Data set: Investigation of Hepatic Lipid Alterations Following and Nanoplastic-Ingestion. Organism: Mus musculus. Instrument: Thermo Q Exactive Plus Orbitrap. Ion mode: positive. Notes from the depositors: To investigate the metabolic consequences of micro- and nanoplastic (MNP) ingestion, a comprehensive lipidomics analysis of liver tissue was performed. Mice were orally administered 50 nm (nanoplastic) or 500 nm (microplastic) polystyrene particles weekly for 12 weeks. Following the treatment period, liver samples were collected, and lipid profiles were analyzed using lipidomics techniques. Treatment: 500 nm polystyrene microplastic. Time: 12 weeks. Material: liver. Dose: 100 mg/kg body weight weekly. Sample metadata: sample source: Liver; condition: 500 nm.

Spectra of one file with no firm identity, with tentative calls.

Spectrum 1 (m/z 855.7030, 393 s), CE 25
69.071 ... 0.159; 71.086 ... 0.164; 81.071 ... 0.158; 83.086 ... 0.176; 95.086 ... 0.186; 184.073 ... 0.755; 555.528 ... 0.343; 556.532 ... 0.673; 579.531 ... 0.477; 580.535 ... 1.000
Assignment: Low-mass fragments fit 95.086 C7H11+, 83.086 C6H11+, 81.071 C6H9+, 71.086 C5H11+, 69.071 C5H9+. No confident formula. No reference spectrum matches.

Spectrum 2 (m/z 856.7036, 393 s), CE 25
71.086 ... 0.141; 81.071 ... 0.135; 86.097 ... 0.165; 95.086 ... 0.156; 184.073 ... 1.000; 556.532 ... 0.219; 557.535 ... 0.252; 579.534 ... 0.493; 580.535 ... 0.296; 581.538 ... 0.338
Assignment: Low-mass fragments fit 95.086 C7H11+, 86.097 C5H12N+, 81.071 C6H9+, 71.086 C5H11+. No confident formula. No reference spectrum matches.

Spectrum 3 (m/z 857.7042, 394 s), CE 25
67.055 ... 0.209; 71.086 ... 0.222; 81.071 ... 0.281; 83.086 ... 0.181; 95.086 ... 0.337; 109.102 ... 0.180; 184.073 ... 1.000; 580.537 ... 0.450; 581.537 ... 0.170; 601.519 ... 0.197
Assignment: Low-mass fragments fit 109.102 C8H13+, 95.086 C7H11+, 83.086 C6H11+, 81.071 C6H9+, 71.086 C5H11+, 67.055 C5H7+. No confident formula. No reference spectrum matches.

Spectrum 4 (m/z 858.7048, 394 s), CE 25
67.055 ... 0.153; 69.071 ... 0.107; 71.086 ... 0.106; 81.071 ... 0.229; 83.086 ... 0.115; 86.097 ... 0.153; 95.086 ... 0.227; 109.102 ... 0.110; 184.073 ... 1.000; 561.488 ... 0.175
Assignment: Low-mass fragments fit 109.102 C8H13+, 95.086 C7H11+, 86.097 C5H12N+, 83.086 C6H11+, 81.071 C6H9+, 71.086 C5H11+, 69.071 C5H9+, 67.055 C5H7+. No confident formula. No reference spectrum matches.

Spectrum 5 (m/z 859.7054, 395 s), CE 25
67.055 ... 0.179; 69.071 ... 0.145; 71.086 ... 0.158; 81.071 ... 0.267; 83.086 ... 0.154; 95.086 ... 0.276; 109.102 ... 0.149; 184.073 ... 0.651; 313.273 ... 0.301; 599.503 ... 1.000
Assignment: Low-mass fragments fit 109.102 C8H13+, 95.086 C7H11+, 83.086 C6H11+, 81.071 C6H9+, 71.086 C5H11+, 69.071 C5H9+, 67.055 C5H7+. No confident formula. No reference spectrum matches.

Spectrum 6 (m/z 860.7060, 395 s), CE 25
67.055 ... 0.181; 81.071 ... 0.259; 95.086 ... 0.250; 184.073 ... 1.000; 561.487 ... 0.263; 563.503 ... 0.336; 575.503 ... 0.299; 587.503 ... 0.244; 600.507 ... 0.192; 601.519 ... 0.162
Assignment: Low-mass fragments fit 95.086 C7H11+, 81.071 C6H9+, 67.055 C5H7+. No confident formula. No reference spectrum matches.

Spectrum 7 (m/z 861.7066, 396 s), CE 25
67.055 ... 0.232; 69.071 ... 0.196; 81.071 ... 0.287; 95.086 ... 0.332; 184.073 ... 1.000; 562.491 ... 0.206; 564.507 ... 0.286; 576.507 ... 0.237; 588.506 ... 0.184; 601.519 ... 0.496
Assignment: Low-mass fragments fit 95.086 C7H11+, 81.071 C6H9+, 69.071 C5H9+, 67.055 C5H7+. No confident formula. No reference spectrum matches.

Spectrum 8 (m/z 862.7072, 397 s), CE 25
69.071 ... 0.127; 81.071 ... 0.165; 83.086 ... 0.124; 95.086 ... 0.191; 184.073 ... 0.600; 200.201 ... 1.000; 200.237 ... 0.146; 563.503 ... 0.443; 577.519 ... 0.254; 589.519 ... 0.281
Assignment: Low-mass fragments fit 95.086 C7H11+, 83.086 C6H11+, 81.071 C6H9+, 69.071 C5H9+. No confident formula. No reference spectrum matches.

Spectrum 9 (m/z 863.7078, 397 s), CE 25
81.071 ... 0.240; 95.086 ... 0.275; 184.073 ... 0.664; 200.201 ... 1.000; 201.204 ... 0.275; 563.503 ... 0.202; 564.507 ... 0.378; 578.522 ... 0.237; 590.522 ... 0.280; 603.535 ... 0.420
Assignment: Low-mass fragments fit 95.086 C7H11+, 81.071 C6H9+. No confident formula. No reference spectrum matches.

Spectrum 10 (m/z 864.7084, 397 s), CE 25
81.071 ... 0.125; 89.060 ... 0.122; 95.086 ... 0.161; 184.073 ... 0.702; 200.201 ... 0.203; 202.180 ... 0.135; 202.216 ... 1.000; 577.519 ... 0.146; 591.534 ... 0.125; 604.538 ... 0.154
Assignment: Low-mass fragments fit 95.086 C7H11+, 89.060 C4H9O2+, 81.071 C6H9+. No confident formula. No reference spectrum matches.

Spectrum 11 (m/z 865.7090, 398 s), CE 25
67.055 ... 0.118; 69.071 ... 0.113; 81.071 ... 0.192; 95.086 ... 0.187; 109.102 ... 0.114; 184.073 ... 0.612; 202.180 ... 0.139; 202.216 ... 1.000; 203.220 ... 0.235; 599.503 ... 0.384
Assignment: Low-mass fragments fit 109.102 C8H13+, 95.086 C7H11+, 81.071 C6H9+, 69.071 C5H9+, 67.055 C5H7+. No confident formula. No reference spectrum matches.

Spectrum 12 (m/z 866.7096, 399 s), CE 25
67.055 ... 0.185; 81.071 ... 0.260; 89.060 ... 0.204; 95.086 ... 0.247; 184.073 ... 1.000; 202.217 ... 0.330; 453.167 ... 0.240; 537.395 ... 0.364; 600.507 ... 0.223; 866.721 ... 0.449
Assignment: Low-mass fragments fit 95.086 C7H11+, 89.060 C4H9O2+, 81.071 C6H9+, 67.055 C5H7+. Often a marker: 89.060 (polyethylene glycol unit); isomers are possible. No confident formula. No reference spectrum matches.

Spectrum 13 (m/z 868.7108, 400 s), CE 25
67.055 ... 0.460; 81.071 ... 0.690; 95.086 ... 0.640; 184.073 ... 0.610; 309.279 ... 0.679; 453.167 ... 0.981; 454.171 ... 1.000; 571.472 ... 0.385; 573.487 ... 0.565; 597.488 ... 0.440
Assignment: Low-mass fragments fit 95.086 C7H11+, 81.071 C6H9+, 67.055 C5H7+. No confident formula. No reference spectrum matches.

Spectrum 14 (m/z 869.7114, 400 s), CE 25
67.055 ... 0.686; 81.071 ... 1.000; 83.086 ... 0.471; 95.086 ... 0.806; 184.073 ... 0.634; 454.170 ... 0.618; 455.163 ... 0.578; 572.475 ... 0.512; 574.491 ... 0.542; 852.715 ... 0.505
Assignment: Low-mass fragments fit 95.086 C7H11+, 83.086 C6H11+, 81.071 C6H9+, 67.055 C5H7+. No confident formula. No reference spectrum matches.

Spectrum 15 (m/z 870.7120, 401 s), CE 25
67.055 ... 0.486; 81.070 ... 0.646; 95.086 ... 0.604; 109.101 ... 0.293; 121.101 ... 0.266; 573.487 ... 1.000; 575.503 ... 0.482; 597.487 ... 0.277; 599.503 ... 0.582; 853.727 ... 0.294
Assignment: Low-mass fragments fit 109.101 C8H13+, 95.086 C7H11+, 81.070 C6H9+, 67.055 C5H7+. No confident formula. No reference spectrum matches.
